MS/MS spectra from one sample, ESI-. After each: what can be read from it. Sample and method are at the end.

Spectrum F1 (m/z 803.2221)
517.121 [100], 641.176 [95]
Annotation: Best ion formula, uncertain: C34H43O22-. This scan alone may not settle the call. (p = 0.80). Eluted at 153 s. CE 30.
Assigned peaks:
  517.121 C21H25O15-

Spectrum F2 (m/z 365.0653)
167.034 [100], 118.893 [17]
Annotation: The ion is C14H18ClO9-. This ion alone may not settle the call. Eluted at 143 s. CE 30.

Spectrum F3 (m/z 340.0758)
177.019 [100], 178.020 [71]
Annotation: Likely Esculin, O=c1ccc2cc(OC3OC(CO)C(O)C(O)C3O)c(O)cc2o1 or a close isomer (C15H16O9, [M-H]-). The selected precursor is its M+1 isotope peak. (p = 0.85). Eluted at 131 s. CE 30.

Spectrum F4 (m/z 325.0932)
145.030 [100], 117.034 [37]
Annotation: Best ion formula, uncertain: C15H17O8-. This scan alone may not settle the call. Eluted at 163 s. CE 30.

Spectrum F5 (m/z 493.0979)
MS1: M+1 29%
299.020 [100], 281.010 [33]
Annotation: The ion is C22H21O13-. (p = 0.92). Eluted at 137 s. CE 30.

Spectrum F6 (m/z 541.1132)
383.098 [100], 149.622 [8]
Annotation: Best ion formula, uncertain: C30H21O10-. This scan alone may not settle the call. Eluted at 172 s. CE 30.

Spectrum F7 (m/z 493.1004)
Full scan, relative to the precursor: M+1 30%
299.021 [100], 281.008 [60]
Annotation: The ion is C22H21O13-. This scan alone may not settle the call. Eluted at 128 s. CE 30.

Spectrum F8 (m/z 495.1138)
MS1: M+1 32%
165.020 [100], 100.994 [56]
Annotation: The ion is C22H23O13-. This scan alone may not settle the call. (p = 0.90). Eluted at 130 s. CE 30.
Assigned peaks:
  165.020 C8H5O4-

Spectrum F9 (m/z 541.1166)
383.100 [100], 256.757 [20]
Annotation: Best ion formula, uncertain: C30H21O10-. This scan alone may not settle the call. Eluted at 161 s. CE 30.

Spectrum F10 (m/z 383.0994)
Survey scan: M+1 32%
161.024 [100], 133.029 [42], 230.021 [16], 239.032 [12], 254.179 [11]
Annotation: Best ion formula, uncertain: C17H19O10-. (p = 0.59). Eluted at 164 s. CE 30.
Assigned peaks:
  133.029 C8H5O2-
  161.024 C9H5O3-

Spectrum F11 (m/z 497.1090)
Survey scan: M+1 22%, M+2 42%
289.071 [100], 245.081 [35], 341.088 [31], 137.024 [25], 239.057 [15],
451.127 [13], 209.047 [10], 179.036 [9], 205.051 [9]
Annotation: Best ion formula, uncertain: C19H26ClO13-. This ion alone may not settle the call. Eluted at 109 s. CE 30.

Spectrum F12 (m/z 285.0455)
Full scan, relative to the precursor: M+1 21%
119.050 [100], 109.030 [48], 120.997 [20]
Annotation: Best ion formula, uncertain: C8H13O11-. Possibly formed in the source. Eluted at 141 s. CE 30.

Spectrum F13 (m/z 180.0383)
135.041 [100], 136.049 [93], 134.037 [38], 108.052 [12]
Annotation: Best ion formula, uncertain: C9H7O4-. The selected precursor is its M+1 isotope peak. Eluted at 182 s. CE 30.

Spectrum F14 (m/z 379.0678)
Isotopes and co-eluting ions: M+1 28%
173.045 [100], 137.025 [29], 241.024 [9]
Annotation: Best ion formula, uncertain: C17H15O10-. (p = 0.68). Eluted at 110 s. CE 30.
Assigned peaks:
  137.025 C7H5O3-
  173.045 C7H9O5-

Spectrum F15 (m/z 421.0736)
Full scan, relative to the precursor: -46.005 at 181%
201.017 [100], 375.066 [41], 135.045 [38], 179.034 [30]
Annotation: Best ion formula, uncertain: C17H18NaO11-. This ion alone may not settle the call. (p = 0.61). Eluted at 135 s. CE 30.
Assigned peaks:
  135.045 C8H7O2-
  179.034 C9H7O4-
  201.017 C9H6NaO4-

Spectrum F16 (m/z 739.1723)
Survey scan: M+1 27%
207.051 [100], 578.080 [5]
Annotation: Best ion formula, uncertain: C32H35O20-. This ion alone may not settle the call. (p = 0.52). Eluted at 132 s. CE 30.
Assigned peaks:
  207.051 C7H11O7-

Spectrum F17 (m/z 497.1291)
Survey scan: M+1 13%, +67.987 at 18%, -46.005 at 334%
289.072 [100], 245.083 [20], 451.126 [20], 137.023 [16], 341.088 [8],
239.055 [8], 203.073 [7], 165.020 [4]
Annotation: Best ion formula, uncertain: C22H25O13-. Likely class: Flavonoids. This ion alone may not settle the call. (p = 0.87). Eluted at 118 s. CE 30.
Assigned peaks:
  137.023 C7H5O3-
  165.020 C8H5O4-
  239.055 C11H11O6-
  245.083 C14H13O4-
  289.072 C15H13O6-
  341.088 C15H17O9-
  451.126 C21H23O11-

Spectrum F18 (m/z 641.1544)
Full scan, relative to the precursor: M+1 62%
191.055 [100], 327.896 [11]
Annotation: Best ion formula, uncertain: C31H29O15-. This scan alone may not settle the call. (p = 0.75). Eluted at 164 s. CE 30.
Assigned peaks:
  191.055 C7H11O6-

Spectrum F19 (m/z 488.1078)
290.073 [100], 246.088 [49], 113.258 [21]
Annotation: Best ion formula, uncertain: C23H23ClN3O5S-. This ion alone may not settle the call. (p = 0.63). Eluted at 119 s. CE 30.
Assigned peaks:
  246.088 C12H12N3O3-

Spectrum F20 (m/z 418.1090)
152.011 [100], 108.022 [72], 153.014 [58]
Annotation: Ion C17H21O12-, likely [M-H]- of C17H22O12; structure open. The selected precursor is its M+1 isotope peak. (p = 0.75). Eluted at 159 s. CE 30.

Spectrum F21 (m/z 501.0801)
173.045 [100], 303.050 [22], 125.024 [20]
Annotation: Best ion formula, uncertain: C21H22ClO12-. This ion alone may not settle the call. (p = 0.62). Eluted at 147 s. CE 30.
Assigned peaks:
  125.024 C6H5O3-
  173.045 C7H9O5-

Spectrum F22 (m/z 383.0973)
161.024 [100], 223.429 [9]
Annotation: Ion C17H19O10-, likely [M-H]- of C17H20O10; structure open. This scan alone may not settle the call. (p = 0.78). Eluted at 164 s. CE 30.
Assigned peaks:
  161.024 C9H5O3-

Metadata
Organism: Ipomoea batatas
Acquired on: Shimadzu LCMS-9030
Method: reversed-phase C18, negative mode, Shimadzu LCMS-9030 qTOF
Strain: Bellevue
Extract: 80% methanol
Material: leaves
This injection: number: 2; chromatography: Reversed phase; Shim pack Velox C18 (100 x 2.1 mm, 2.7 um)
Data set: Metabolomic profiles of sweet potato (Ipomoea batatas) cultivars: Insights into biochemical differences
